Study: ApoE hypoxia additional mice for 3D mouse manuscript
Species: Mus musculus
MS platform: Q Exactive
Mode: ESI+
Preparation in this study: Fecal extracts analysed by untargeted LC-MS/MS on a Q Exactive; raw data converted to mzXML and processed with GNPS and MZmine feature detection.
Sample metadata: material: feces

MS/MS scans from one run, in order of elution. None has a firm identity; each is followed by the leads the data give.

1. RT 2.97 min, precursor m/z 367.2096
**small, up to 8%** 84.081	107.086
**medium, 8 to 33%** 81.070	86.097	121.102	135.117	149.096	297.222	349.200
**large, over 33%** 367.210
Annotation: Precursor loses H2O to 349.200. Fragments with one fitting formula: 149.096 C10H13O+, 135.117 C10H15+, 121.102 C9H13+, 107.086 C8H11+, 86.097 C5H12N+, 84.081 C5H10N+, 81.070 C6H9+. Formula: undetermined. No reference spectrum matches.

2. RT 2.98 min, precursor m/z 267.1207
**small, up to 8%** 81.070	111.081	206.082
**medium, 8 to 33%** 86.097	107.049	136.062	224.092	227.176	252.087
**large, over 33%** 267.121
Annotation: Fragments with one fitting formula: 136.062 C5H6N5+, 111.081 C7H11O+, 86.097 C5H12N+, 81.070 C6H9+. Formula: undetermined. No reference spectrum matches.

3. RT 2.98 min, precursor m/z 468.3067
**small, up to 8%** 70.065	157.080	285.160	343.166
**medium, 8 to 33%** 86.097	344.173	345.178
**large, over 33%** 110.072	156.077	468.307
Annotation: Ion C24H42N3O6+, likely [M+H]+ of C24H41N3O6; structure open. This scan alone may not settle the call. (p = 0.73).
Fragment ions: m/z 468.307 C24H42N3O6+ precursor; m/z 156.077 C6H10N3O2+; m/z 110.072 C5H8N3+; m/z 86.097 C5H12N+; m/z 70.065 C4H8N+

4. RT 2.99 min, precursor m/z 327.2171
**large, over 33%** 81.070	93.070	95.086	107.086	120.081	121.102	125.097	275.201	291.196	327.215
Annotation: Precursor loses 2 H2O to 291.196. Fragments with one fitting formula: 125.097 C8H13O+, 121.102 C9H13+, 120.081 C8H10N+, 107.086 C8H11+, 95.086 C7H11+, 93.070 C7H9+, 81.070 C6H9+. Formula: undetermined. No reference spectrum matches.

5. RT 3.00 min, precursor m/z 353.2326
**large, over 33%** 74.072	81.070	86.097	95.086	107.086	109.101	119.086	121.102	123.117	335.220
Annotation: Fragments with one fitting formula: 123.117 C9H15+, 121.102 C9H13+, 119.086 C9H11+, 109.101 C8H13+, 107.086 C8H11+, 95.086 C7H11+, 86.097 C5H12N+, 81.070 C6H9+, 74.072 C2H8N3+. Formula: undetermined. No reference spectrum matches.

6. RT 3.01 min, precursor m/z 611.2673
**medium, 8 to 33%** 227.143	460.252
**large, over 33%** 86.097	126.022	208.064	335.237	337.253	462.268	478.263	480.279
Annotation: Ion C26H47N2O10S2+, likely [M+NH4]+ of C26H43NO10S2; structure open. (p = 0.80).
Fragment ions: m/z 227.143 C16H19O+; m/z 208.064 C7H14NO4S+; m/z 126.022 C2H8NO3S+; m/z 86.097 C5H12N+

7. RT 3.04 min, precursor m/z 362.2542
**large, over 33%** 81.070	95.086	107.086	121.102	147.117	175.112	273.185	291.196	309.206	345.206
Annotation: Tentatively delta14-9-PhytoF, CCC(O)C=CC(O)C1CC(O)C(CCCCCCCC(=O)O)O1 or a related isomer (C18H32O6, [M+NH4]+). (p = 0.58).
Fragment ions: m/z 309.206 C18H29O4+; m/z 291.196 C18H27O3+; m/z 273.185 C18H25O2+; m/z 175.112 C12H15O+; m/z 147.117 C11H15+; m/z 121.102 C9H13+; m/z 107.086 C8H11+; m/z 95.086 C7H11+; m/z 81.070 C6H9+
Possible structures for C18H32O6 [M+NH4]+ (probability): delta14-10-PhytoF, CCC(O)C=CC1OC(C(O)CCCCCCCC(=O)O)CC1O (0.13); delta14-9-PhytoF, CCC(O)C=CC(O)C1CC(O)C(CCCCCCCC(=O)O)O1 (0.09); delta10-13-PhytoF, CCC1OC(C(O)C=CC(O)CCCCCCCC(=O)O)CC1O (0.04); FA 18:2+4O, CCC(O)C1CC(O)C(C=CC(O)CCCCCCCC(=O)O)O1 (0.04); not listed (0.70)

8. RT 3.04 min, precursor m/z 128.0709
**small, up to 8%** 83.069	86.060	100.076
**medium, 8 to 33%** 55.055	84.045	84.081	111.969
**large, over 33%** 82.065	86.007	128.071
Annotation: Ion C6H10NO2+, likely [M+H]+ of C6H9NO2; structure open. Likely class: Carboxylic acids and derivatives. (p = 0.78).
Fragment ions: m/z 128.071 C6H10NO2+ precursor; m/z 100.076 C5H10NO+; m/z 86.060 C4H8NO+; m/z 84.081 C5H10N+; m/z 84.045 C4H6NO+; m/z 82.065 C5H8N+; m/z 55.055 C4H7+
Possible structures for C6H9NO2 [M+H]+ (probability): 2,3,4,5-tetrahydropyridine-2-carboxylic acid, O=C(O)C1CCCC=N1 (0.06); 4-methyl-2,3-dihydro-1H-pyrrole-2-carboxylic acid, CC1=CNC(C(=O)O)C1 (0.06); not listed (0.88)

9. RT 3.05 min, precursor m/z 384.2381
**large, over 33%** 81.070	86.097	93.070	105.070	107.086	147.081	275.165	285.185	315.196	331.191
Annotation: Ion formula C20H34NO6+; adduct and structure open. (p = 0.92).
Fragment ions: m/z 331.191 C20H27O4+; m/z 285.185 C19H25O2+; m/z 275.165 C17H23O3+; m/z 147.081 C10H11O+; m/z 107.086 C8H11+; m/z 105.070 C8H9+; m/z 93.070 C7H9+; m/z 81.070 C6H9+

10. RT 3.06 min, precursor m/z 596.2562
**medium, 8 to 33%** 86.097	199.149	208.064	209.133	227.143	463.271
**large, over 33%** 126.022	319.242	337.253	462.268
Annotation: Tentatively 3-Sulfocholyltaurine, CC(CCC(=O)NCCS(=O)(=O)O)C1CCC2C3C(O)CC4CC(OS(=O)(=O)O)CCC4(C)C3CC(O)C12C or a related isomer (C26H45NO10S2, [M+H]+). Likely class: Steroids and steroid derivatives. (p = 0.52).
Fragment ions: m/z 337.253 C24H33O+; m/z 319.242 C24H31+; m/z 227.143 C16H19O+; m/z 209.133 C16H17+; m/z 208.064 C7H14NO4S+; m/z 199.149 C15H19+; m/z 126.022 C2H8NO3S+; m/z 86.097 C5H12N+
Possible structures for C26H45NO10S2 [M+H]+ (probability): 3-Sulfocholyltaurine, CC(CCC(=O)NCCS(=O)(=O)O)C1CCC2C3C(O)CC4CC(OS(=O)(=O)O)CCC4(C)C3CC(O)C12C (0.40); CC(CCC(=O)NCCS(=O)(=O)O)C1CCC2C3C(OS(=O)(=O)O)CC4CC(O)CCC4(C)C3CC(O)C12C (0.13); CC(CCC(=O)NCCS(=O)(=O)O)C1CCC2C3C(OS(=O)(=O)O)C(O)C4CC(O)CCC4(C)C3CCC12C (0.06); not listed (0.41)

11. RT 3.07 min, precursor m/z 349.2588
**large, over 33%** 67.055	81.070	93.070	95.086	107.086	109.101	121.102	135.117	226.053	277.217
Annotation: Fragments with one fitting formula: 135.117 C10H15+, 121.102 C9H13+, 109.101 C8H13+, 107.086 C8H11+, 95.086 C7H11+, 93.070 C7H9+, 81.070 C6H9+, 67.055 C5H7+. Formula: undetermined. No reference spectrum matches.

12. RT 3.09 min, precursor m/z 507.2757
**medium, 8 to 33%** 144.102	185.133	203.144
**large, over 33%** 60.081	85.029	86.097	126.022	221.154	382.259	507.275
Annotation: Ion C23H43N2O8S+, likely [M+H]+ of C23H42N2O8S; structure open. (p = 0.77).
Fragment ions: m/z 507.275 C23H43N2O8S+ precursor; m/z 382.259 C21H36NO5+; m/z 221.154 C14H21O2+; m/z 203.144 C14H19O+; m/z 185.133 C14H17+; m/z 144.102 C7H14NO2+; m/z 126.022 C2H8NO3S+; m/z 86.097 C5H12N+; m/z 85.029 C4H5O2+; m/z 60.081 C3H10N+
Possible structures for C23H42N2O8S [M+H]+ (probability): C[N+](C)(C)CC(CC(=O)[O-])OC(=O)CCCCCCCC=CCCCC(=O)NCCS(=O)(=O)O (in silico) (0.11); not listed (0.89)

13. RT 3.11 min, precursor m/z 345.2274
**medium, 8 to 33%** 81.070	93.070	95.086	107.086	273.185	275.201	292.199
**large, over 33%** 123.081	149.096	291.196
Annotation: Ion C18H33O6+, likely [M+H]+ of C18H32O6; structure open. (p = 0.86).
Fragment ions: m/z 291.196 C18H27O3+; m/z 273.185 C18H25O2+; m/z 149.096 C10H13O+; m/z 123.081 C8H11O+; m/z 107.086 C8H11+; m/z 95.086 C7H11+; m/z 93.070 C7H9+; m/z 81.070 C6H9+
Possible structures for C18H32O6 [M+H]+ (probability): delta14-10-PhytoF, CCC(O)C=CC1OC(C(O)CCCCCCCC(=O)O)CC1O (0.07); FA 18:2+4O, CCC(O)C1CC(O)C(C=CC(O)CCCCCCCC(=O)O)O1 (0.06); delta10-13-PhytoF, CCC1OC(C(O)C=CC(O)CCCCCCCC(=O)O)CC1O (0.04); delta14-9-PhytoF, CCC(O)C=CC(O)C1CC(O)C(CCCCCCCC(=O)O)O1 (0.04); not listed (0.79)

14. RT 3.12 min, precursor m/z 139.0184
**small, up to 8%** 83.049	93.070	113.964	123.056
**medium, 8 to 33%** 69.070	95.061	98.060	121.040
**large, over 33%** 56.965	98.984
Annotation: Formula: undetermined. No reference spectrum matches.

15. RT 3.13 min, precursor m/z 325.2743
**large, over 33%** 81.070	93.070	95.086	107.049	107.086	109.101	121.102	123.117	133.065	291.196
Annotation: Ion C20H37O3+, likely [M+H]+ of C20H36O3; structure open. (p = 0.89).
Fragment ions: m/z 133.065 C9H9O+; m/z 123.117 C9H15+; m/z 121.102 C9H13+; m/z 109.101 C8H13+; m/z 107.086 C8H11+; m/z 107.049 C7H7O+; m/z 95.086 C7H11+; m/z 93.070 C7H9+; m/z 81.070 C6H9+

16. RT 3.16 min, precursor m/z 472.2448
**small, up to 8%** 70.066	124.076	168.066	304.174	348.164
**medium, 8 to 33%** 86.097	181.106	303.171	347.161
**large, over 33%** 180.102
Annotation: Best ion formula, uncertain: C25H34N3O6+. The call may need more than this one scan. (p = 0.74).
Fragment ions: m/z 347.161 C18H23N2O5+; m/z 303.171 C17H23N2O3+; m/z 180.102 C10H14NO2+; m/z 168.066 C8H10NO3+; m/z 124.076 C7H10NO+; m/z 86.097 C5H12N+
Possible structures for C25H33N3O6 [M+H]+ (probability): O=C(C=Cc1ccc(O)c(O)c1)NCCCCNCCCNC(=O)CCc1ccc(O)c(O)c1 (0.12); NCCCCN(CCCNC(=O)CCc1ccc(O)c(O)c1)C(=O)C=Cc1ccc(O)c(O)c1 (in silico) (0.03); not listed (0.85)

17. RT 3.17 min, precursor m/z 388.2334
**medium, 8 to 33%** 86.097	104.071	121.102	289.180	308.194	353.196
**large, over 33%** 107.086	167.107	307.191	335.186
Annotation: Best ion formula, uncertain: C19H34NO7+. (p = 0.78).
Fragment ions: m/z 353.196 C19H29O6+; m/z 335.186 C19H27O5+; m/z 307.191 C18H27O4+; m/z 289.180 C18H25O3+; m/z 167.107 C10H15O2+; m/z 121.102 C9H13+; m/z 107.086 C8H11+

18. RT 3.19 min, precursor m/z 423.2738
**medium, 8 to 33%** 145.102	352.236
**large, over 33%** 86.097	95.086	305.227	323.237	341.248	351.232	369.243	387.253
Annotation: Precursor loses 2 H2O to 387.253, 3 H2O to 369.243. Fragments with one fitting formula: 145.102 C11H13+, 95.086 C7H11+, 86.097 C5H12N+. Formula: undetermined. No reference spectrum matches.

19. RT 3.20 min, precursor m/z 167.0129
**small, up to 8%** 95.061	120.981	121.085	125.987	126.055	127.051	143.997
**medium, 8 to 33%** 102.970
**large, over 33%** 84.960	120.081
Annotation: Probably not a sample metabolite as such: calcium adduct ion, CaC5H7N2O2+. This scan alone may not settle the call. (p = 0.84)

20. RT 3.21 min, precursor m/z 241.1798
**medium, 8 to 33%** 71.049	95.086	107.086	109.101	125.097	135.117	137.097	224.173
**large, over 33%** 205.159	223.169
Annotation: Precursor loses H2O to 223.169, 2 H2O to 205.159. Fragments with one fitting formula: 137.097 C9H13O+, 135.117 C10H15+, 125.097 C8H13O+, 109.101 C8H13+, 107.086 C8H11+, 95.086 C7H11+, 71.049 C4H7O+. Formula: undetermined. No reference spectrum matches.

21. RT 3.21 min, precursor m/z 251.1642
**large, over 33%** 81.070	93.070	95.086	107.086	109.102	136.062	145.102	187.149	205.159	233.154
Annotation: Precursor loses H2O to 233.154, CH2O2 to 205.159, CH2O2 + H2O to 187.149. Fragments with one fitting formula: 145.102 C11H13+, 109.102 C8H13+, 107.086 C8H11+, 95.086 C7H11+, 93.070 C7H9+, 81.070 C6H9+. Formula: undetermined. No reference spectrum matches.

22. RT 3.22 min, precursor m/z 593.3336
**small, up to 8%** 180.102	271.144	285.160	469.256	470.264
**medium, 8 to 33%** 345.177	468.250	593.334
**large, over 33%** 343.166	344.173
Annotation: Ion C33H45N4O6+, likely [M+H]+ of C33H44N4O6; structure open. Likely class: Tetrapyrroles and derivatives. (p = 0.74).
Fragment ions: m/z 593.334 C33H45N4O6+ precursor; m/z 468.250 C26H34N3O5+; m/z 344.173 C19H24N2O4+•; m/z 343.166 C19H23N2O4+; m/z 285.160 C17H21N2O2+
Possible structures for C33H44N4O6 [M+H]+ (probability): CCC1=C(C)C(Cc2[nH]c(C=C3N=C(CC4NC(=O)C(C)C4CC)C(C)=C3CCC(=O)O)c(CCC(=O)O)c2C)NC1=O (in silico) (0.16); not listed (0.84)

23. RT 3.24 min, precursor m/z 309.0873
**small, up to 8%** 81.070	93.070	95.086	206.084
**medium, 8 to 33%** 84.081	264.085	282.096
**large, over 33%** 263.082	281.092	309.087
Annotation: [M+H]+ of C17H12N2O4, probably Flazin, O=C(O)c1cc2c([nH]c3ccccc32)c(-c2ccc(CO)o2)n1. (p = 0.79).
Fragment ions: m/z 309.087 C17H13N2O4+ precursor; m/z 281.092 C16H13N2O3+; m/z 263.082 C16H11N2O2+
Possible structures for C17H12N2O4 [M+H]+ (probability): Flazin, O=C(O)c1cc2c([nH]c3ccccc32)c(-c2ccc(CO)o2)n1 (0.79); not listed (0.21)

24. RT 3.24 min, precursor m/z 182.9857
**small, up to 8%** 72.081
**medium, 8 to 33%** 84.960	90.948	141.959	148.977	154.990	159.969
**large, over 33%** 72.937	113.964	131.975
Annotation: Reads as inorganic or metal-containing ion. (p = 0.80)

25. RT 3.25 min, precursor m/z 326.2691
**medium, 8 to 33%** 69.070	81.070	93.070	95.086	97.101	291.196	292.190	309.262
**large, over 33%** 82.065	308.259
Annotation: Tentatively the lipid SPB 19:3;O3 (C19H35NO3, [M+H]+). (p = 0.73).
Fragment ions: m/z 308.259 C19H34NO2+; m/z 97.101 C7H13+; m/z 95.086 C7H11+; m/z 93.070 C7H9+; m/z 82.065 C5H8N+; m/z 81.070 C6H9+; m/z 69.070 C5H9+

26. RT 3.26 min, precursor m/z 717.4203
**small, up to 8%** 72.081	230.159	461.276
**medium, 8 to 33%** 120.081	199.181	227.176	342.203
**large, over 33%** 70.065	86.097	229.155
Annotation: Ion C36H57N6O9+, likely [M+H]+ of C36H56N6O9; structure open. (p = 0.80).
Fragment ions: m/z 342.203 C16H28N3O5+; m/z 229.155 C11H21N2O3+; m/z 227.176 C12H23N2O2+; m/z 199.181 C11H23N2O+; m/z 120.081 C8H10N+; m/z 86.097 C5H12N+; m/z 72.081 C4H10N+; m/z 70.065 C4H8N+

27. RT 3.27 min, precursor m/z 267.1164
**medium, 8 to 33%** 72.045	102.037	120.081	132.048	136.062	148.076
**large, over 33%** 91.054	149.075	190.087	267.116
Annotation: [M+H]+ of C13H18N2O2S, probably 3-[(2-phenylacetyl)amino]-N-(2-sulfanylethyl)propanamide, O=C(CCNC(=O)Cc1ccccc1)NCCS. (p = 0.76).
Fragment ions: m/z 267.116 C13H19N2O2S+ precursor; m/z 190.087 C11H12NO2+ (piece *C(=O)CCNC(=O)Cc1ccccc1); m/z 149.075 C5H13N2OS+ (piece *NCCC(=O)NCCS); m/z 148.076 C9H10NO+ (piece *CNC(=O)Cc1ccccc1); m/z 132.048 C5H10NOS+ (piece *CCC(=O)NCCS); m/z 120.081 C8H10N+; m/z 102.037 C4H8NS+; m/z 91.054 C7H7+ benzyl/tropylium; m/z 72.045 C3H6NO+
Possible structures for C13H18N2O2S [M+H]+ (probability): 3-[(2-phenylacetyl)amino]-N-(2-sulfanylethyl)propanamide, O=C(CCNC(=O)Cc1ccccc1)NCCS (0.76); not listed (0.24)

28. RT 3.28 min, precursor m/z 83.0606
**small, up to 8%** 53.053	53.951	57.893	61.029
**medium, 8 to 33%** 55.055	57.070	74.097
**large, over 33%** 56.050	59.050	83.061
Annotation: Tentatively Fomepizole, Cc1cn[nH]c1 (C4H6N2, [M+H]+). Likely class: Azoles. (p = 0.62).
Fragment ions: m/z 83.061 C4H7N2+ precursor; m/z 56.050 C3H6N+
Possible structures for C4H6N2 [M+H]+ (probability): Fomepizole, Cc1cn[nH]c1 (0.62); 4-methylimidazole, Cc1cnc[nH]1 (0.06); not listed (0.32)

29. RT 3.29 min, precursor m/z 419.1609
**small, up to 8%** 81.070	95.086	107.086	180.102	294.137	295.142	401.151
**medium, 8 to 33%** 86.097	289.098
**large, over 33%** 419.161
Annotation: Ion C19H28N2NaO5S+, likely [M+Na]+ of C19H28N2O5S; structure open. Another ion of the same compound would help confirm this. (p = 0.74).
Fragment ions: m/z 419.161 C19H28N2NaO5S+ precursor; m/z 401.151 C19H26N2NaO4S+; m/z 295.142 C16H20N2NaO2+; m/z 294.137 C18H18N2O2+•; m/z 289.098 C13H18N2NaO2S+; m/z 180.102 C10H14NO2+; m/z 107.086 C8H11+; m/z 95.086 C7H11+; m/z 86.097 C5H12N+; m/z 81.070 C6H9+

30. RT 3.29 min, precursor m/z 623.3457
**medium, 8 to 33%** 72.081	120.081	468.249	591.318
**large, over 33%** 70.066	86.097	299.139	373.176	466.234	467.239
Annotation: Ion C34H47N4O7+, likely [M+H]+ of C34H46N4O7; structure open. Likely class: Tetrapyrroles and derivatives. (p = 0.82).
Fragment ions: m/z 591.318 C33H43N4O6+; m/z 468.249 C26H34N3O5+; m/z 466.234 C26H32N3O5+; m/z 373.176 C20H25N2O5+; m/z 299.139 C17H19N2O3+; m/z 120.081 C8H10N+; m/z 86.097 C5H12N+; m/z 72.081 C4H10N+; m/z 70.066 C4H8N+
